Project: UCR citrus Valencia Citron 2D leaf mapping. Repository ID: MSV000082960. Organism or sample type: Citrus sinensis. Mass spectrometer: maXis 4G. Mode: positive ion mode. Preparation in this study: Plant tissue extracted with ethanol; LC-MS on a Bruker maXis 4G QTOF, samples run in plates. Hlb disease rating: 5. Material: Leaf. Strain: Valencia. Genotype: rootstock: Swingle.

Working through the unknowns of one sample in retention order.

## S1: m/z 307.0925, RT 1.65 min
91.0541=261 [C7H7+],
132.0462=196,
157.0732=382,
158.0593=1000 [C10H8NO+ (C4H7NO5 lost)],
175.0857=820 [C10H11N2O+ (C4H4O5 lost)],
203.0377=343,
225.0475=196 [C9H9N2O5+ (C5H6O lost)],
243.0726=216,
261.0862=918 [C13H13N2O4+ (CH2O2 lost)],
262.0910=222,
289.0797=333 [C14H13N2O5+ (H2O lost)],
290.0835=271,
305.1175=206,
307.0912=726 [precursor]
Annotation: Ion formula probably C14H15N2O6+. This scan alone may not settle the call. Estimated probability 0.77.

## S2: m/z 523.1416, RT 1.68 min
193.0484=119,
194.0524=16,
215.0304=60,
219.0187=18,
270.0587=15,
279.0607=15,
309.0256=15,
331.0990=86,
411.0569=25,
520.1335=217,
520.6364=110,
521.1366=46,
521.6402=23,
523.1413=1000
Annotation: Composition C22H28NaO13+; not identified further.

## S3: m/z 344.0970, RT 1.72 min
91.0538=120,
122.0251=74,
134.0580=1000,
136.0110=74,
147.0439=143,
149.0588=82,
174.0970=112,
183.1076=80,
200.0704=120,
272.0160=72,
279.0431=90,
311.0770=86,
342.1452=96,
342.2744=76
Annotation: Low-mass fragments fit 91.0538 C7H7+. No formula scored well. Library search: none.

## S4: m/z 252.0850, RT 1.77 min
88.0380=115 [C3H6NO2+ (C9H8O3 lost)],
91.0528=288 [C7H7+ (C5H7NO5 lost)],
116.0329=91 [C4H6NO3+ (C8H8O2 lost)],
134.0437=1000 [C4H8NO4+ (C8H6O lost)],
145.0447=77,
177.0755=76,
216.0535=112,
230.0784=89,
232.0527=85,
234.0763=129 [C12H12NO4+ (H2O lost)],
234.9557=56,
244.0764=109,
248.0773=62,
252.0875=394 [precursor]
Annotation: [M+H]+ of C12H13NO5; best candidate, uncertain: Phenylacetylaspartic acid, O=C(O)CC(NC(=O)Cc1ccccc1)C(=O)O. Likely class: Carboxylic acids and derivatives. Estimated probability 0.60.
Candidates for C12H13NO5 [M+H]+, with the chance of each: 0.60 Phenylacetylaspartic acid, O=C(O)CC(NC(=O)Cc1ccccc1)C(=O)O; 0.40 other

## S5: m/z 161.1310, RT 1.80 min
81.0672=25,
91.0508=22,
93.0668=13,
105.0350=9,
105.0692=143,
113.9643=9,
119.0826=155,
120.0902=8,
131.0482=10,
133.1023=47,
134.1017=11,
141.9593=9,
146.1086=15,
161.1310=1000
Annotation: Composition C12H17+; not identified further. This scan alone may not settle the call.

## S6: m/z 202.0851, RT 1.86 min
115.0507=66,
117.0704=24 [C9H9+ (C3H3NO2 lost)],
128.0444=51,
144.0795=264 [C10H10N+ (C2H2O2 lost)],
145.0848=23,
159.1184=33,
161.1333=31,
162.0643=21,
172.0747=547 [C11H10NO+ (CH2O lost)],
173.0771=47,
174.0879=49,
186.0550=32 [C11H8NO2+ (CH4 lost)],
193.1431=32,
202.0852=1000 [precursor]
Annotation: C12H12NO2+; most likely C12H11NO2 as [M+H]+. No structure assigned. This scan alone may not settle the call. Estimated probability 0.76.

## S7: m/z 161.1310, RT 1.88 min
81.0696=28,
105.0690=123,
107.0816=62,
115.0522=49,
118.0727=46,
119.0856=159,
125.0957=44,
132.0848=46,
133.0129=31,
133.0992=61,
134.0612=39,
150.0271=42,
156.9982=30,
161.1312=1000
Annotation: Ion formula probably C12H17+.

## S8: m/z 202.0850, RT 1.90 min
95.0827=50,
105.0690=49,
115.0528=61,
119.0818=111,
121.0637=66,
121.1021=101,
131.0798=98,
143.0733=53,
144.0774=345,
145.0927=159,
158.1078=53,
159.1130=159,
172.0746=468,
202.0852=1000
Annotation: Ion formula probably C12H12NO2+.
